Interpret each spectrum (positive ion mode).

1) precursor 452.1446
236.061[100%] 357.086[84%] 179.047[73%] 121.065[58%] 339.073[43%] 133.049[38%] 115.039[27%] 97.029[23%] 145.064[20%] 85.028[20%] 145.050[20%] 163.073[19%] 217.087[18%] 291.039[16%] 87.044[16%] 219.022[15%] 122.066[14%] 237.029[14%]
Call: Low-mass fragments fit 115.039 C5H7O3+, 87.044 C4H7O2+. No confident formula. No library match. Eluted at 118 s.

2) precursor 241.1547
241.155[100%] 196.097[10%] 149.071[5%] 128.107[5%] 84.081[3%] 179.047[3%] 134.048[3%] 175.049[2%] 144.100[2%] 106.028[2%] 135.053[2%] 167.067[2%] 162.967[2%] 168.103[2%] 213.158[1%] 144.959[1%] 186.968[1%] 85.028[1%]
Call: The ion is C12H21N2O3+. A better scan would help confirm this. Eluted at 24 s.

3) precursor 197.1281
134.097[100%](C9H12N+ loss of CH5NO2) 133.089[11%] 161.107[10%](C10H13N2+ loss of 2 H2O) 135.100[9%] 119.073[8%] 132.082[6%](C9H10N+ loss of CH7NO2) 162.091[6%](C10H12NO+ loss of H2O + NH3) 118.064[4%](C8H8N+ loss of C2H9NO2)
Call: Ion C10H17N2O2+, likely [M+H]+ of C10H16N2O2; structure open. (p = 0.85). Eluted at 38 s.

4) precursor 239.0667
149.071[100%](C8H9N2O+ loss of C2H2O4) 196.098[20%] 175.051[19%](C9H7N2O2+ loss of CH2O2 + H2O) 135.056[18%](C7H7N2O+) 134.047[16%](C7H6N2O+•) 179.045[13%](C8H7N2O3+ loss of C2H4O2) 106.029[12%](C6H4NO+) 239.065[11%](C10H11N2O5+ precursor) 128.107[9%] 147.056[7%](C8H7N2O+ loss of C2H4O4) 124.040[7%](C6H6NO2+) 108.044[6%](C6H6NO+) 123.054[6%](C6H7N2O+) 132.958[6%] 150.072[5%] 144.102[5%] 168.100[4%] 133.039[4%](C7H5N2O+)
Call: [M+H]+ of C10H10N2O5; best candidate, uncertain: 2-(pyridine-3-carbonylamino)butanedioic acid, O=C(O)CC(NC(=O)c1cccnc1)C(=O)O. Likely class: Carboxylic acids and derivatives. (p = 0.68). Eluted at 23 s.
Chance of each structure for C10H10N2O5 [M+H]+: 2-(pyridine-3-carbonylamino)butanedioic acid, O=C(O)CC(NC(=O)c1cccnc1)C(=O)O, p=68% | other, p=32%

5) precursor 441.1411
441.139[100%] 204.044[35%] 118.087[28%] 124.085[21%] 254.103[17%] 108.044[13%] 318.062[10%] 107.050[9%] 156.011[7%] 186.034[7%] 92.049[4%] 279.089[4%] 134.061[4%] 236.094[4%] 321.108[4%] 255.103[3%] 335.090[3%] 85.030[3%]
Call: Mass differences fit C6H10O5 to 279.089. Low-mass fragments fit 118.087 C5H12NO2+, 107.050 C7H7O+, 92.049 C6H6N+, 85.030 C4H5O2+. Ranked ion formulas (unconfirmed): C17H27N2NaO8P+ (97% of fragment height). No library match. Eluted at 66 s.

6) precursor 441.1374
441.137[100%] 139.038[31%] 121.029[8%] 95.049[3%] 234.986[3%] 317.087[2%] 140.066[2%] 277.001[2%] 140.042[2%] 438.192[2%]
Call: No confident formula. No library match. Eluted at 33 s.

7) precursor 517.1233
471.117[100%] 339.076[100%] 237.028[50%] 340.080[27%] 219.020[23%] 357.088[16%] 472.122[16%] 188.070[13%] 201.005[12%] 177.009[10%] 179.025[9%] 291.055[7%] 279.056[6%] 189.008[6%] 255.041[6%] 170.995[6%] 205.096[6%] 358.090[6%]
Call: Mass differences fit CH2O2 to 471.117. Ranked ion formulas (unconfirmed): C23H25N4O6S2+ (100% of fragment height); C31H21N2O4S+ (97% of fragment height). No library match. Eluted at 59 s.

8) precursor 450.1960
236.063[100%] 179.047[72%] 357.085[63%] 121.065[61%](C8H9O+) 339.075[47%] 115.039[36%](C5H7O3+) 133.050[35%](C5H9O4+) 217.084[19%] 267.039[19%] 87.044[19%](C4H7O2+) 219.020[16%] 85.029[15%](C4H5O2+) 237.031[15%] 97.027[14%](C5H5O2+) 163.077[14%] 145.049[13%](C6H9O4+) 249.031[13%] 291.042[12%]
Call: [M+NH4]+ of C19H28O11; a weak lead is osmanthuside H, OCC1(O)COC(OCC2OC(OCCc3ccc(O)cc3)C(O)C(O)C2O)C1O or something close to it. (p = 0.60). Eluted at 118 s.

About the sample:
Source given for the study: food metagenome
Acquired on: maXis
Preparation in this study: Standard ethanol extraction; C18 reversed-phase UHPLC; Bruker maXis Impact QTOF, positive polarity LC-MS/MS.
Study design: Global FoodOmics survey of grain, nut, seed and legume foods, each extracted with ethanol and profiled by untargeted LC-MS/MS. The runs compare food types; no intervention is applied.
Extract: ethanol
Material: complex
Method: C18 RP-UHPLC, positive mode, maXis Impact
Title: GFOP - Food - Plate11 grain nut
